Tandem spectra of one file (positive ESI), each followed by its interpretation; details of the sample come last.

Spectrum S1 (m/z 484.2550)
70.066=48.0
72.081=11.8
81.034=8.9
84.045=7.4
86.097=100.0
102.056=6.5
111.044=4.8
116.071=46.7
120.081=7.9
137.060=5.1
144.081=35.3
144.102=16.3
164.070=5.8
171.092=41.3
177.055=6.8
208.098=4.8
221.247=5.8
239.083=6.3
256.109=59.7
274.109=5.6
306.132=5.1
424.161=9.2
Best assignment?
Fragments with one fitting formula: 171.092 C11H11N2+, 144.102 C7H14NO2+, 144.081 C10H10N+, 120.081 C8H10N+, 116.071 C5H10NO2+, 102.056 C4H8NO2+, 86.097 C5H12N+, 84.045 C4H6NO+, 81.034 C5H5O+, 72.081 C4H10N+, 70.066 C4H8N+. Possible markers: 86.097 (leucine or isoleucine immonium), 70.066 (proline immonium). Candidate ion formulas, none certain: C25H34N5O5+ (score 0.13, explains 91%). Retention 543 s.

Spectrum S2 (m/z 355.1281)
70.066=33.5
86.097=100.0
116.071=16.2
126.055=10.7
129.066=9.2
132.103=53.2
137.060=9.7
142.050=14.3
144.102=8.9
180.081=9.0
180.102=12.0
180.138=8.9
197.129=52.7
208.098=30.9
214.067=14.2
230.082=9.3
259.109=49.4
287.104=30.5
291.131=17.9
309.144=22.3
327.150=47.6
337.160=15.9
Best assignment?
Fragments with one fitting formula: 142.050 C6H8NO3+, 132.103 C6H14NO2+, 129.066 C5H9N2O2+, 116.071 C5H10NO2+, 86.097 C5H12N+, 70.066 C4H8N+. Possible markers: 86.097 (leucine or isoleucine immonium), 70.066 (proline immonium). Candidate ion formulas, none certain: C11H23N4O7S+ (score 0.17, explains 79%); C19H19N2O5+ (score 0.13, explains 73%). Retention 544 s.

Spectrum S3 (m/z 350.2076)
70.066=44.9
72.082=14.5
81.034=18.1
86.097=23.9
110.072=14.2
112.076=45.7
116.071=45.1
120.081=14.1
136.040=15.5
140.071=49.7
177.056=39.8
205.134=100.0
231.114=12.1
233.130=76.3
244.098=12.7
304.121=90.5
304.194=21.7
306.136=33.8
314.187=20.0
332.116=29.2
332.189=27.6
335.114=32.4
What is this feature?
Ion formula probably C18H28N3O4+. Another ion of the same compound would help confirm this. Retention 544 s.
Assigned peaks: m/z 70.066 C4H8N+ | m/z 72.082 C4H10N+ | m/z 81.034 C5H5O+ | m/z 86.097 C5H12N+ | m/z 110.072 C5H8N3+ | m/z 112.076 C6H10NO+ | m/z 116.071 C5H10NO2+ | m/z 120.081 C8H10N+ | m/z 136.040 C7H6NO2+ | m/z 140.071 C7H10NO2+ | m/z 177.056 C10H9O3+ (loss of C8H19N3O) | m/z 205.134 C12H17N2O+ (loss of C6H11NO3) | m/z 231.114 C13H15N2O2+ (loss of C5H13NO2) | m/z 233.130 C13H17N2O2+ (loss of C5H11NO2) | m/z 314.187 C18H24N3O2+ (loss of 2 H2O)

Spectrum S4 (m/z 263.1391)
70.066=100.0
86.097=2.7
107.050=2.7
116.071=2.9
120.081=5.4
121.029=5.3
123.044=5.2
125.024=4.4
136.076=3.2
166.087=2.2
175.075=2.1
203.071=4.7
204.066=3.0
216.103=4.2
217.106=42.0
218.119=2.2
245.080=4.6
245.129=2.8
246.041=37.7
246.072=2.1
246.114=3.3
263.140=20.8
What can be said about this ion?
Likely formula C14H18N2O3 ([M+H]+, ion C14H19N2O3+). Class: Carboxylic acids and derivatives. Retention 545 s.
Assigned peaks: m/z 70.066 C4H8N+ (loss of C10H11NO3) | m/z 120.081 C8H10N+ (loss of C6H9NO3) | m/z 121.029 C7H5O2+ (loss of C7H14N2O) | m/z 123.044 C7H7O2+ (loss of C7H12N2O) | m/z 125.024 C6H5O3+ (loss of C8H14N2) | m/z 203.071 C12H11O3+ (loss of C2H8N2) | m/z 216.103 C13H14NO2+ (loss of CH5NO) | m/z 263.140 precursor
Chance of each structure for C14H18N2O3 [M+H]+: Prolylyphenylalanine, O=C(O)C(Cc1ccccc1)NC(=O)C1CCCN1 0.21 | none of these 0.79

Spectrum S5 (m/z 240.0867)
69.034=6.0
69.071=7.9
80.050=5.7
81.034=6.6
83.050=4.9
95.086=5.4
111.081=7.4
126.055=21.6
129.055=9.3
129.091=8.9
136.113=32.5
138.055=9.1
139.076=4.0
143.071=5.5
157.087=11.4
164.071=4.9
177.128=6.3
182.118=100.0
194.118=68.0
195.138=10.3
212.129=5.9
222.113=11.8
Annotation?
Fragments with one fitting formula: 157.087 C8H13O3+, 143.071 C7H11O3+, 138.055 C7H8NO2+, 136.113 C9H14N+, 129.091 C7H13O2+, 129.055 C6H9O3+, 126.055 C6H8NO2+, 111.081 C7H11O+, 95.086 C7H11+, 81.034 C5H5O+, 80.050 C5H6N+, 69.071 C5H9+, 69.034 C4H5O+. Retention 545 s.

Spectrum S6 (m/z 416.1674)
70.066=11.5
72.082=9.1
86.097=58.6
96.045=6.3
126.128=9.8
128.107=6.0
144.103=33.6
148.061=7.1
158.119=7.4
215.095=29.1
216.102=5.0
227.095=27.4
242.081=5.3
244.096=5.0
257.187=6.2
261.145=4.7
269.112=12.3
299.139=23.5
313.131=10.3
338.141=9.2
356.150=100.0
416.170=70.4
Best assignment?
Fragments with one fitting formula: 158.119 C8H16NO2+, 148.061 C5H10NO4+, 144.103 C7H14NO2+, 128.107 C7H14NO+, 126.128 C8H16N+, 96.045 C5H6NO+, 86.097 C5H12N+, 72.082 C4H10N+. Possible markers: 86.097 (leucine or isoleucine immonium). Candidate ion formulas, none certain: C18H30N3O4S2+ (score 0.10, explains 92%). Retention 546 s.

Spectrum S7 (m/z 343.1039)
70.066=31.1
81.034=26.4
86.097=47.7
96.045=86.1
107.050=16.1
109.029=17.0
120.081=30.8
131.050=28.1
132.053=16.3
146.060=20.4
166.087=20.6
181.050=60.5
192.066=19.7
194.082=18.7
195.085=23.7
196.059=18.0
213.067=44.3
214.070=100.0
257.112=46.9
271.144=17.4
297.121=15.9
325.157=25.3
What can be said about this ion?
Fragments with one fitting formula: 120.081 C8H10N+, 109.029 C6H5O2+, 107.050 C7H7O+, 96.045 C5H6NO+, 86.097 C5H12N+, 81.034 C5H5O+, 70.066 C4H8N+. Possible markers: 120.081 (phenylalanine immonium), 86.097 (leucine or isoleucine immonium), 70.066 (proline immonium). Candidate ion formulas, none certain: C16H15N4O5+ (score 0.39, explains 78%). Retention 546 s.

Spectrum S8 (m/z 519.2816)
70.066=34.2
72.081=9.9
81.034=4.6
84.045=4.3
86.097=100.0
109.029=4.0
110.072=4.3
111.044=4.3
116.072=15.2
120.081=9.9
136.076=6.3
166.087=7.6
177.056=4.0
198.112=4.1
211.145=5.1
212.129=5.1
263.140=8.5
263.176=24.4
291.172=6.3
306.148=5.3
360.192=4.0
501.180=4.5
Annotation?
Fragments with one fitting formula: 136.076 C8H10NO+, 120.081 C8H10N+, 116.072 C5H10NO2+, 86.097 C5H12N+, 72.081 C4H10N+, 70.066 C4H8N+. Possible markers: 86.097 (leucine or isoleucine immonium), 70.066 (proline immonium). Candidate ion formulas, none certain: C26H39N4O7+ (score 0.10, explains 97%). Retention 547 s.

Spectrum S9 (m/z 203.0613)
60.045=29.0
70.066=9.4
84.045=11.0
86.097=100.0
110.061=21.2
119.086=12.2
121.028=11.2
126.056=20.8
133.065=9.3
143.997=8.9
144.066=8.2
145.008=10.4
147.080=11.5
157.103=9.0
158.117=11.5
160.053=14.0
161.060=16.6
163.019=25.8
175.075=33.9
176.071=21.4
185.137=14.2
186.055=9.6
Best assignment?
Fragments with one fitting formula: 144.066 C6H10NO3+, 126.056 C6H8NO2+, 110.061 C6H8NO+, 84.045 C4H6NO+, 70.066 C4H8N+, 60.045 C2H6NO+. Retention 548 s.

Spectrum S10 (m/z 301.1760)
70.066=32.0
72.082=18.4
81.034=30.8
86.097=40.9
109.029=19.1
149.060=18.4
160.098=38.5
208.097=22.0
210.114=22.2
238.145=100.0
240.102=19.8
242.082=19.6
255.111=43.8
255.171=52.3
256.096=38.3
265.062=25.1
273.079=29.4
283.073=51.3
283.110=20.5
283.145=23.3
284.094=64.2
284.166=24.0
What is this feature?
Ion formula probably C14H25N2O5+. Retention 548 s.
Assigned peaks: m/z 70.066 C4H8N+ | m/z 72.082 C4H10N+ | m/z 81.034 C5H5O+ | m/z 86.097 C5H12N+ | m/z 109.029 C6H5O2+ (loss of C8H20N2O3) | m/z 149.060 C9H9O2+ (loss of C5H16N2O3) | m/z 160.098 C7H14NO3+ (loss of C7H11NO2) | m/z 208.097 C11H14NO3+ (loss of C3H11NO2) | m/z 210.114 C11H16NO3+ (loss of C3H9NO2) | m/z 238.145 C13H20NO3+ (loss of CH5NO2) | m/z 255.111 C12H17NO5+• | m/z 255.171 C13H23N2O3+ (loss of CH2O2)

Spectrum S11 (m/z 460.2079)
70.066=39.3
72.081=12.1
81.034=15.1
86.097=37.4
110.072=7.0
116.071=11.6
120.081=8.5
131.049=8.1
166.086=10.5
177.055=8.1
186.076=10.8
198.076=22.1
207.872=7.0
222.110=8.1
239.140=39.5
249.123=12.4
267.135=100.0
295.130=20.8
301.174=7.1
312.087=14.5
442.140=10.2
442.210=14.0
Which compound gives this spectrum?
Ion formula probably C23H30N3O7+. Retention 549 s.
Assigned peaks: m/z 70.066 C4H8N+ | m/z 72.081 C4H10N+ | m/z 81.034 C5H5O+ | m/z 86.097 C5H12N+ | m/z 110.072 C5H8N3+ | m/z 116.071 C5H10NO2+ | m/z 120.081 C8H10N+ | m/z 131.049 C9H7O+ | m/z 166.086 C9H12NO2+ | m/z 177.055 C10H9O3+ | m/z 186.076 C8H12NO4+ | m/z 222.110 C7H16N3O5+ | m/z 239.140 C12H19N2O3+ | m/z 267.135 C13H19N2O4+ (loss of C10H11NO3) | m/z 295.130 C14H19N2O5+ (loss of C9H11NO2) | m/z 312.087 C17H14NO5+ (loss of C6H16N2O2)

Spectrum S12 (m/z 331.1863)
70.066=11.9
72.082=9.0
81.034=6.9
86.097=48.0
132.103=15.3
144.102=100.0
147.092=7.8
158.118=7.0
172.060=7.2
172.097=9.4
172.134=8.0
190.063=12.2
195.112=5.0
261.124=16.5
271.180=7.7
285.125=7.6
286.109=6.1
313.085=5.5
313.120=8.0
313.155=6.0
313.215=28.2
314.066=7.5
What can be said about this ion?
Ion formula probably C15H27N2O6+. Another ion of the same compound would help confirm this. Retention 549 s.
Assigned peaks: m/z 70.066 C4H8N+ | m/z 72.082 C4H10N+ | m/z 81.034 C5H5O+ | m/z 86.097 C5H12N+ | m/z 132.103 C6H14NO2+ (loss of C9H13NO4) | m/z 144.102 C7H14NO2+ (loss of C8H13NO4) | m/z 147.092 C9H11N2+ (loss of C6H16O6) | m/z 158.118 C8H16NO2+ (loss of C7H11NO4) | m/z 172.060 C7H10NO4+ (loss of C8H17NO2) | m/z 172.097 C8H14NO3+ (loss of C7H13NO3) | m/z 172.134 C9H18NO2+ (loss of C6H9NO4) | m/z 261.124 C14H17N2O3+ (loss of CH10O3)

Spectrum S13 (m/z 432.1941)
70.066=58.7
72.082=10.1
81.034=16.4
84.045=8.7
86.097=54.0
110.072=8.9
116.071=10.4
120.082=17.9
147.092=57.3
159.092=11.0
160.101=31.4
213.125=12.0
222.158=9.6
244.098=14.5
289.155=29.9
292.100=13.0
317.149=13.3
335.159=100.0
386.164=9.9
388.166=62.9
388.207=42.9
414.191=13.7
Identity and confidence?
Precursor loses CO2 to 388.207. Fragments with one fitting formula: 159.092 C10H11N2+, 147.092 C9H11N2+, 120.082 C8H10N+, 116.071 C5H10NO2+, 110.072 C5H8N3+, 86.097 C5H12N+, 84.045 C4H6NO+, 81.034 C5H5O+, 72.082 C4H10N+, 70.066 C4H8N+. Possible markers: 120.082 (phenylalanine immonium), 86.097 (leucine or isoleucine immonium), 70.066 (proline immonium). Retention 550 s.

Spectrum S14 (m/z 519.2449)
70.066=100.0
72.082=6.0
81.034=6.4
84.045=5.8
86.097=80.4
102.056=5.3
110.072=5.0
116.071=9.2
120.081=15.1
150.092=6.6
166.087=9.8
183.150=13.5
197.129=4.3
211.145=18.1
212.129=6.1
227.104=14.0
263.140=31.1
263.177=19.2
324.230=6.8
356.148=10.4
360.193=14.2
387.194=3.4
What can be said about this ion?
Likely formula C25H34N4O8 ([M+H]+, ion C25H35N4O8+). Retention 550 s.
Assigned peaks: m/z 70.066 C4H8N+ | m/z 72.082 C4H10N+ | m/z 81.034 C5H5O+ | m/z 84.045 C4H6NO+ | m/z 86.097 C5H12N+ | m/z 102.056 C4H8NO2+ | m/z 110.072 C5H8N3+ | m/z 116.071 C5H10NO2+ | m/z 120.081 C8H10N+ | m/z 150.092 C9H12NO+ | m/z 166.087 C9H12NO2+ | m/z 183.150 C10H19N2O+ | m/z 197.129 C10H17N2O2+ | m/z 211.145 C11H19N2O2+ | m/z 212.129 C11H18NO3+ | m/z 227.104 C10H15N2O4+ | m/z 263.140 C14H19N2O3+ | m/z 263.177 C15H23N2O2+ | m/z 324.230 C17H30N3O3+ (loss of C8H5NO5) | m/z 356.148 C15H22N3O7+ (loss of C10H13NO) | m/z 360.193 C19H26N3O4+ (loss of C6H9NO4)

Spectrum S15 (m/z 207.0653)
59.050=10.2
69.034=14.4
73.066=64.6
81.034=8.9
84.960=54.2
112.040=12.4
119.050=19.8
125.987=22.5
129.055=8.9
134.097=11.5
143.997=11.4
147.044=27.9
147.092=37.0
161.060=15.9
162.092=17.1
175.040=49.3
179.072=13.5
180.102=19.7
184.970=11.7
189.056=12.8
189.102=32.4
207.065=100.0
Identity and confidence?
Ion formula probably C11H11O4+. Retention 550 s.

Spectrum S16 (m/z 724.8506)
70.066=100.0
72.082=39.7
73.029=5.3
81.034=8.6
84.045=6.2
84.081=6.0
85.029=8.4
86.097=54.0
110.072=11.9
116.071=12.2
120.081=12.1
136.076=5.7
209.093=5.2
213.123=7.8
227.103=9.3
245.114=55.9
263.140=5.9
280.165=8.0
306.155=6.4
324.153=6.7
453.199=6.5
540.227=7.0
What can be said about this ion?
Fragments with one fitting formula: 120.081 C8H10N+, 116.071 C5H10NO2+, 110.072 C5H8N3+, 86.097 C5H12N+, 85.029 C4H5O2+, 84.081 C5H10N+, 84.045 C4H6NO+, 81.034 C5H5O+, 73.029 C3H5O2+, 72.082 C4H10N+, 70.066 C4H8N+. Possible markers: 86.097 (leucine or isoleucine immonium), 70.066 (proline immonium). Retention 551 s.

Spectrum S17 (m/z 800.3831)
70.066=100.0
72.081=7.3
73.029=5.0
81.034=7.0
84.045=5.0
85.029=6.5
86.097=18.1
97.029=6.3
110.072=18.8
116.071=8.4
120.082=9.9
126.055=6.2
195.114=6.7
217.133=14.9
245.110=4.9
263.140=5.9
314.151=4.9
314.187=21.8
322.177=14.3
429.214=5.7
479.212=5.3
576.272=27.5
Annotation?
Fragments with one fitting formula: 126.055 C6H8NO2+, 120.082 C8H10N+, 116.071 C5H10NO2+, 110.072 C5H8N3+, 97.029 C5H5O2+, 86.097 C5H12N+, 85.029 C4H5O2+, 81.034 C5H5O+, 72.081 C4H10N+, 70.066 C4H8N+. Possible markers: 110.072 (histidine immonium), 86.097 (leucine or isoleucine immonium), 70.066 (proline immonium). Retention 551 s.

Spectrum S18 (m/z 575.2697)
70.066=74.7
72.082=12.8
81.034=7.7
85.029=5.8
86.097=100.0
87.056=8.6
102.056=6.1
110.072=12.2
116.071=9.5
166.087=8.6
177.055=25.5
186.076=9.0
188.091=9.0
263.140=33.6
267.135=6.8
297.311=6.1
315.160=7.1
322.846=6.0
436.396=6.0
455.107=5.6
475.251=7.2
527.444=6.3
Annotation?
Fragments with one fitting formula: 116.071 C5H10NO2+, 110.072 C5H8N3+, 102.056 C4H8NO2+, 87.056 C3H7N2O+, 86.097 C5H12N+, 85.029 C4H5O2+, 81.034 C5H5O+, 72.082 C4H10N+, 70.066 C4H8N+. Possible markers: 86.097 (leucine or isoleucine immonium), 70.066 (proline immonium). Retention 551 s.

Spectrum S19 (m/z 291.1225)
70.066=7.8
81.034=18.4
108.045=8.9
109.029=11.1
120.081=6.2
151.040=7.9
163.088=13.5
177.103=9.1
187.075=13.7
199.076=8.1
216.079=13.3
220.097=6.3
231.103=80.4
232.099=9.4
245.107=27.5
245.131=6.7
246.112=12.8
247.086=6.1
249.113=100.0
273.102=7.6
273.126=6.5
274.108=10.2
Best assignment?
Precursor loses C2H2O to 249.113, C2H4O2 to 231.103. Fragments with one fitting formula: 120.081 C8H10N+, 109.029 C6H5O2+, 108.045 C6H6NO+, 81.034 C5H5O+, 70.066 C4H8N+. Retention 551 s.

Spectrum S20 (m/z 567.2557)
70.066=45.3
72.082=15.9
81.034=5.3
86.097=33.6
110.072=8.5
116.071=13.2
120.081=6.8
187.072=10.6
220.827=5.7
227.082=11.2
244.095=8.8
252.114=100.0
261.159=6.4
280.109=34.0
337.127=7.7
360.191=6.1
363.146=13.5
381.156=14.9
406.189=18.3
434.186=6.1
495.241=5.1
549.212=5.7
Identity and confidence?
Fragments with one fitting formula: 120.081 C8H10N+, 116.071 C5H10NO2+, 110.072 C5H8N3+, 86.097 C5H12N+, 81.034 C5H5O+, 72.082 C4H10N+, 70.066 C4H8N+. Possible markers: 86.097 (leucine or isoleucine immonium), 70.066 (proline immonium). Retention 551 s.

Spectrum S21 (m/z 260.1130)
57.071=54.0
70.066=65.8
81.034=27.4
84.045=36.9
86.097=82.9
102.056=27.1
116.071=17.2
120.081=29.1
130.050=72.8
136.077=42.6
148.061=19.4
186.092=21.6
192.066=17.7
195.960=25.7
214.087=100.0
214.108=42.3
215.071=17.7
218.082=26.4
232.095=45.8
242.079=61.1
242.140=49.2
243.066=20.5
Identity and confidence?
Likely formula C11H17NO6 ([M+H]+, ion C11H18NO6+). Class: Carboxylic acids and derivatives. Retention 552 s.
Assigned peaks: m/z 57.071 C4H9+ | m/z 70.066 C4H8N+ (loss of C7H10O6) | m/z 81.034 C5H5O+ (loss of C6H13NO5) | m/z 84.045 C4H6NO+ (loss of C7H12O5) | m/z 86.097 C5H12N+ (loss of C6H6O6) | m/z 102.056 C4H8NO2+ (loss of C7H10O4) | m/z 116.071 C5H10NO2+ (loss of C6H8O4) | m/z 120.081 C8H10N+ (loss of C3H8O6) | m/z 130.050 C5H8NO3+ (loss of C6H10O3) | m/z 136.077 C8H10NO+ (loss of C3H8O5) | m/z 148.061 C5H10NO4+ (loss of C6H8O2) | m/z 192.066 C10H10NO3+ (loss of CH8O3) | m/z 214.108 C10H16NO4+ (loss of CH2O2) | m/z 242.079 C11H14O6+•

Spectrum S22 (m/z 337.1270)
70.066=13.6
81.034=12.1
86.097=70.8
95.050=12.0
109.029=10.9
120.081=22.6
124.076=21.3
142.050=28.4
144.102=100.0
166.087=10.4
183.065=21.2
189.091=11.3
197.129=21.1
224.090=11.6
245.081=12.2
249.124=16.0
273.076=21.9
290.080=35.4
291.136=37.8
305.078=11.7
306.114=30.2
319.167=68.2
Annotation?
Fragments with one fitting formula: 144.102 C7H14NO2+, 142.050 C6H8NO3+, 124.076 C7H10NO+, 120.081 C8H10N+, 109.029 C6H5O2+, 95.050 C6H7O+, 86.097 C5H12N+, 81.034 C5H5O+, 70.066 C4H8N+. Possible markers: 120.081 (phenylalanine immonium), 86.097 (leucine or isoleucine immonium). Retention 552 s.

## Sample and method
Source given for the study: cereal vinegar sediment (food)
Mass spectrometer: Q Exactive HF-X
Preparation in this study: 100 mg sediment extracted with 80% methanol containing 2-chlorophenylalanine, bead grinding, ultrasonication, centrifugation, 0.22 um filtration. Vanquish UHPLC, HSS T3 column, Q Exactive HF-X, positive mode, DDA HCD.
Sample metadata: material: cereal vinegar sediment; method: positive mode, HSS T3, Q Exactive HF-X; extract: 80% methanol
Dataset: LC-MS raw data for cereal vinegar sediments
Keywords: cereal vinegar sediment, LC-MS
